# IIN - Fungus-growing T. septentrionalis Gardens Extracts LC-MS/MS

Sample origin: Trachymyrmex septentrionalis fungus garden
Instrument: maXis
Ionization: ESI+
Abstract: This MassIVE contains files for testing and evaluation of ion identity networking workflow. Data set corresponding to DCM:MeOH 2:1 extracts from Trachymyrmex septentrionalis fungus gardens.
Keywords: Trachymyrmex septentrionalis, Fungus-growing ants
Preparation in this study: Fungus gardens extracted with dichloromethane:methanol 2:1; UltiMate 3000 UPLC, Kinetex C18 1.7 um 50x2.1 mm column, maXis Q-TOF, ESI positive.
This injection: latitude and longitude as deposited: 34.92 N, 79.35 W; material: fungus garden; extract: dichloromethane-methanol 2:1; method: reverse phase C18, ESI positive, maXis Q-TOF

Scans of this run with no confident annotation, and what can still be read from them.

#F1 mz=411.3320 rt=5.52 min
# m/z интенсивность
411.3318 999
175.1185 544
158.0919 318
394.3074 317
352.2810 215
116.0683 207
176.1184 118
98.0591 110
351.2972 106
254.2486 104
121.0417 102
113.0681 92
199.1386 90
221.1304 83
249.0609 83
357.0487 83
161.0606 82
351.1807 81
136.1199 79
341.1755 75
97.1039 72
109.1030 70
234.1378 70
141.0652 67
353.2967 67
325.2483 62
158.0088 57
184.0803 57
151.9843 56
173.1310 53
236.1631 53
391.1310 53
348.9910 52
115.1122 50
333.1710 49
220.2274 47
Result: C22H43N4O3+; most likely C22H42N4O3 as [M+H]+. No structure assigned. Confidence 0.81.
Peak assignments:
  98.0591 C5H8NO+
  115.1122 C7H15O+
  141.0652 C6H9N2O2+
  158.0919 C6H12N3O2+
  161.0606 C10H9O2+
  173.1310 C13H17+
  175.1185 C6H15N4O2+
  176.1184 C10H14N3+
  221.1304 C17H17+ loss of C5H26N4O3
  254.2486 C16H32NO+ loss of C6H11N3O2
  325.2483 C18H33N2O3+ loss of C4H10N2
  394.3074 C22H40N3O3+ loss of NH3
  411.3318 C22H43N4O3+ (precursor)

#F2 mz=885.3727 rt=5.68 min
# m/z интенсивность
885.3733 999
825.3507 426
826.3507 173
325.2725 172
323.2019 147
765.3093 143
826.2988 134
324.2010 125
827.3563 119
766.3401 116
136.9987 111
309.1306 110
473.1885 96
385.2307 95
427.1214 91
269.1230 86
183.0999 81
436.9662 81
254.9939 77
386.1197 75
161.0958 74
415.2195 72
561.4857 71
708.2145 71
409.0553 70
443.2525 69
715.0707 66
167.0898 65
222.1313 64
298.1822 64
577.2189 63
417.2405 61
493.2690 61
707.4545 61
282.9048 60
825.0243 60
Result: Losses from the precursor: C3H9N to 826.2988, C2H4O2 to 825.3507.

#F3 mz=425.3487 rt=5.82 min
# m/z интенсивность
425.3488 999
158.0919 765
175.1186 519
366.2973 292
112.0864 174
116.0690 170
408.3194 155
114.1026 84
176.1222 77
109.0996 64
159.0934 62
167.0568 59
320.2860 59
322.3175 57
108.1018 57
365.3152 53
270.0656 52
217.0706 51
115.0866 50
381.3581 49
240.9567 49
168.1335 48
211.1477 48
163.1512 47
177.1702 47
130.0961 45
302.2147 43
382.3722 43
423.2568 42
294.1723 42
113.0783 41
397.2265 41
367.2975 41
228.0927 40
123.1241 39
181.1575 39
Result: Probably FA 17:1 amide of arginine, C23H44N4O3, as [M+H]+. Confidence 0.76.
Peak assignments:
  112.0864 C5H10N3+
  114.1026 C5H12N3+
  115.0866 C5H11N2O+
  130.0961 C5H12N3O+
  158.0919 C6H12N3O2+
  167.0568 C6H7N4O2+
  175.1186 C6H15N4O2+
  177.1702 C7H21N4O+
  181.1575 C12H21O+
  211.1477 C16H19+
  365.3152 C22H41N2O2+ loss of CH4N2O
  366.2973 C22H40NO3+ loss of CH5N3
  367.2975 C21H39N2O3+ loss of C2H6N2
  381.3581 C22H45N4O+ loss of CO2
  408.3194 C23H42N3O3+ loss of NH3
  425.3488 C23H45N4O3+ (precursor)

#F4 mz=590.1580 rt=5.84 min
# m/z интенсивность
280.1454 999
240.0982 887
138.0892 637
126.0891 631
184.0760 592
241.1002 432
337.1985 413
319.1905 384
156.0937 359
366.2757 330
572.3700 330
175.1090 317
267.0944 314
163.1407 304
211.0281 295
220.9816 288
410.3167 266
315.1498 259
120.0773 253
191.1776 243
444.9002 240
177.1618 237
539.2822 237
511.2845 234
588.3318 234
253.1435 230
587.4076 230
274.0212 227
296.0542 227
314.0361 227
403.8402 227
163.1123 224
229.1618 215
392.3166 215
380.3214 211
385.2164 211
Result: Not annotated.

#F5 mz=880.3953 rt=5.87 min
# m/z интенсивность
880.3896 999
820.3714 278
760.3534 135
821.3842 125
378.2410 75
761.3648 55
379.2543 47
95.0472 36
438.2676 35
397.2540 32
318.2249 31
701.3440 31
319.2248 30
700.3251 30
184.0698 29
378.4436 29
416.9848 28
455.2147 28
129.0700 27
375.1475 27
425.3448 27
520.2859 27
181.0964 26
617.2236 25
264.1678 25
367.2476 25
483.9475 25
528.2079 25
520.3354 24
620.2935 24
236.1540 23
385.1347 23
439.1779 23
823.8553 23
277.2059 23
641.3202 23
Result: Losses from the precursor: C2H4O2 to 820.3714. Small ions: 129.0700 C10H9+.

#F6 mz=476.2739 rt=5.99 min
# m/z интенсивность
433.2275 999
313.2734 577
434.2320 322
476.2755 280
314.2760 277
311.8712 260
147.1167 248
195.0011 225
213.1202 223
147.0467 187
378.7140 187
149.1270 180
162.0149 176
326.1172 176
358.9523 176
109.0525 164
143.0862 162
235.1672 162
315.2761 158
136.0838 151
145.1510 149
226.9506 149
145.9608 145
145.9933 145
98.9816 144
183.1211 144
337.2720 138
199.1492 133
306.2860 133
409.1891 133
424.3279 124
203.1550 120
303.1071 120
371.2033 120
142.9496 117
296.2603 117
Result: Tentative composition C21H44NNaO7P+. Much of the strong signal is not assigned to this ion.

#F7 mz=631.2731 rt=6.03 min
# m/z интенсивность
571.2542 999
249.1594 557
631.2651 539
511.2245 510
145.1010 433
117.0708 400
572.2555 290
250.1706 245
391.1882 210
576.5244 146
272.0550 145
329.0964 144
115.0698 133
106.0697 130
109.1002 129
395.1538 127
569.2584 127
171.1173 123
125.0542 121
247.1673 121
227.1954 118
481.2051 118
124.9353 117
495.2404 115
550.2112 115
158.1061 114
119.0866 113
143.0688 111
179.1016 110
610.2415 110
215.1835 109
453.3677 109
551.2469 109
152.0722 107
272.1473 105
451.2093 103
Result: Losses from the precursor: C2H4O2 to 571.2542, C6H12O6 to 451.2093. Small ions: 171.1173 C13H15+, 145.1010 C11H13+, 119.0866 C9H11+, 117.0708 C9H9+.

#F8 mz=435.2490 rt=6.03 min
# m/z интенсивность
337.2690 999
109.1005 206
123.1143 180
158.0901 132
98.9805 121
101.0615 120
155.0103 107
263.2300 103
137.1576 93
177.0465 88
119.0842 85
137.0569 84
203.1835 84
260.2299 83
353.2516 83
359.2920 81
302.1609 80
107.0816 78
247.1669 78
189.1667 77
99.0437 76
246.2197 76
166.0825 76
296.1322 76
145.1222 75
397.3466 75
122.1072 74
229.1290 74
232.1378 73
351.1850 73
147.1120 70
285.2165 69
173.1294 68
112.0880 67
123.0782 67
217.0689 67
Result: Tentative composition C21H40O7P+. A better scan would help confirm this. Much of the strong signal is not assigned to this ion.
